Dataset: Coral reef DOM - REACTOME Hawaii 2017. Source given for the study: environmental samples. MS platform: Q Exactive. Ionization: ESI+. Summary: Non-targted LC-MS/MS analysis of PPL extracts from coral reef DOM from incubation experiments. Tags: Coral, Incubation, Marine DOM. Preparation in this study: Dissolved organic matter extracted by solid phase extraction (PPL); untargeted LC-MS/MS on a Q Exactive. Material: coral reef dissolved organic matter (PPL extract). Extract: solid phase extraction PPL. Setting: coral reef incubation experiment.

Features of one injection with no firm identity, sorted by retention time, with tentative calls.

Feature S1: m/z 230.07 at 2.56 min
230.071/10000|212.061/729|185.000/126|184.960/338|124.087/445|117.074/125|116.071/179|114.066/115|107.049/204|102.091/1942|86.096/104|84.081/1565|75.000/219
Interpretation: Small ions: 124.087 C6H10N3+, 116.071 C5H10NO2+, 114.066 C4H8N3O+, 107.049 C7H7O+, 102.091 C5H12NO+, 86.096 C5H12N+, 84.081 C5H10N+. Possible markers: 84.081 (lysine or pipecolate immonium).

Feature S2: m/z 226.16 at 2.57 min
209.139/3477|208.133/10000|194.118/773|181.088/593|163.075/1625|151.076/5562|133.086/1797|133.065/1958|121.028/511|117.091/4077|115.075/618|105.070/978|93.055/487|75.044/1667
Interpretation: Small ions: 105.070 C8H9+.

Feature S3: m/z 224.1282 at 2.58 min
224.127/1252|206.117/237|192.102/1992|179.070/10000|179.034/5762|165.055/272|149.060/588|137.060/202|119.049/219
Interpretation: Not annotated.

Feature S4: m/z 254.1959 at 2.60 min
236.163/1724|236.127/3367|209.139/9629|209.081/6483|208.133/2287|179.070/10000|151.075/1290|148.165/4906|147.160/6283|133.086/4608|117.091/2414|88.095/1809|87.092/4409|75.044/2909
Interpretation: Small ions: 147.160 C6H19N4+, 87.092 C4H11N2+.

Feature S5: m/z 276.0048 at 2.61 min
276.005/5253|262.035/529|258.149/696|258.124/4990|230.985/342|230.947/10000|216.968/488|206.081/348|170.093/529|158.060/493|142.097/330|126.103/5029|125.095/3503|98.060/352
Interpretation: Not annotated.

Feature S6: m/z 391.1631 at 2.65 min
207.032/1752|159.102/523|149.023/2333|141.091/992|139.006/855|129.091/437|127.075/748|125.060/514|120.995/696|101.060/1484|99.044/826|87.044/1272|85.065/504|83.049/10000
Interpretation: Small ions: 141.091 C8H13O2+, 127.075 C7H11O2+, 125.060 C7H9O2+, 101.060 C5H9O2+, 87.044 C4H7O2+, 85.065 C5H9O+, 83.049 C5H7O+.

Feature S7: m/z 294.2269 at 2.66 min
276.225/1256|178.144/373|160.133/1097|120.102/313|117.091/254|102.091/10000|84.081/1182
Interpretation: Small ions: 102.091 C5H12NO+, 84.081 C5H10N+.

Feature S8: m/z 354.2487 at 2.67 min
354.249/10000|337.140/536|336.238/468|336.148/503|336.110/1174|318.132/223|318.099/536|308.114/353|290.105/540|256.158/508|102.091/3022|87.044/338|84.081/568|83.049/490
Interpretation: Small ions: 102.091 C5H12NO+, 87.044 C4H7O2+, 84.081 C5H10N+. Possible markers: 84.081 (lysine or pipecolate immonium).
